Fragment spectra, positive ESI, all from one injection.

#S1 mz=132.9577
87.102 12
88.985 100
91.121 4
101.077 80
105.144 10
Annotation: Likely inorganic or metal-containing ion. This scan alone may not settle the call. Eluted at 820 s.

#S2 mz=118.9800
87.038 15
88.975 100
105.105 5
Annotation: Likely inorganic or metal-containing ion. This scan alone may not settle the call. Eluted at 821 s.

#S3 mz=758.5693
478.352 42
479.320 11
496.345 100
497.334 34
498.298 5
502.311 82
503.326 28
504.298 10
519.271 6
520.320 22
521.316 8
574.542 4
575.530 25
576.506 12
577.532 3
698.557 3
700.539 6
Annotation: Best ion formula, uncertain: C42H81NO8P+. This scan alone may not settle the call. Some main peaks are unassigned, so the spectrum may be mixed. Eluted at 821 s.

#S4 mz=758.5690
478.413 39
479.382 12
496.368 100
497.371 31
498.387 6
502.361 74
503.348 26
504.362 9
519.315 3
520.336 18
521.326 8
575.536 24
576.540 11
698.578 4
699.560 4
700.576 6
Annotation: Best ion formula, uncertain: C42H81NO8P+. This scan alone may not settle the call. Eluted at 822 s.

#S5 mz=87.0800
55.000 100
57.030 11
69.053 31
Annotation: Best ion formula, uncertain: C5H11O+. This scan alone may not settle the call. Some main peaks are unassigned, so the spectrum may be mixed. Eluted at 823 s.

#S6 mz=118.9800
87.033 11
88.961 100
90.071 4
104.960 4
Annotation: Likely inorganic or metal-containing ion. Eluted at 823 s.

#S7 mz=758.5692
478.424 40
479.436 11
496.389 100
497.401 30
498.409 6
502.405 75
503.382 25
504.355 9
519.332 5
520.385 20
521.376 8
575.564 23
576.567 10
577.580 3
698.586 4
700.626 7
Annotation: Best ion formula, uncertain: C42H81NO8P+. This scan alone may not settle the call. Eluted at 824 s.

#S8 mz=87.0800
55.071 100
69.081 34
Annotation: Best ion formula, uncertain: C5H11O+. This scan alone may not settle the call. Some main peaks are unassigned, so the spectrum may be mixed. Eluted at 824 s.

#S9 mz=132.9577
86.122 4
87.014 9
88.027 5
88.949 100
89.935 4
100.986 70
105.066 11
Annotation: Likely inorganic or metal-containing ion. This scan alone may not settle the call. Eluted at 824 s.

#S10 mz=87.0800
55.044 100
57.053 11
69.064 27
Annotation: Ion formula C5H11O+; adduct and structure open. This scan alone may not settle the call. Some main peaks are unassigned, so the spectrum may be mixed. Eluted at 825 s.

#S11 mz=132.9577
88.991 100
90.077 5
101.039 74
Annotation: Likely inorganic or metal-containing ion. This scan alone may not settle the call. Eluted at 825 s.

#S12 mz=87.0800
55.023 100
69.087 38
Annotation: Ion formula C5H11O+; adduct and structure open. This scan alone may not settle the call. Some main peaks are unassigned, so the spectrum may be mixed. Eluted at 826 s.

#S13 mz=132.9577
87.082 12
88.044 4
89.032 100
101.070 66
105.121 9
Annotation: Likely inorganic or metal-containing ion. This scan alone may not settle the call. Eluted at 827 s.

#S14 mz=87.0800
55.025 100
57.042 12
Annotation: Best ion formula, uncertain: C5H11O+. This scan alone may not settle the call. Some main peaks are unassigned, so the spectrum may be mixed. Eluted at 828 s.

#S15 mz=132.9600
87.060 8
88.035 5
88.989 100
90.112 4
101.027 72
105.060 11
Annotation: Likely inorganic or metal-containing ion. This scan alone may not settle the call. Eluted at 828 s.

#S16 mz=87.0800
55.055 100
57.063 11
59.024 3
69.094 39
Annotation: C5H11O+; most likely C5H10O as [M+H]+. No structure assigned. This scan alone may not settle the call. Eluted at 830 s.
Ranked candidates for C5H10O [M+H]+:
  30% 2-Pentanone, CCCC(C)=O
  3% 2-methylbutanal, CCC(C)C=O
  67% none of these

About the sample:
Organism or sample type: Homo sapiens
MS platform: LTQ Orbitrap Velos (Thermo Scientific)
Material: maternal plasma
Project: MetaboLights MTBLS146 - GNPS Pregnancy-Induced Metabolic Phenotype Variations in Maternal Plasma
Keywords: Homo sapiens
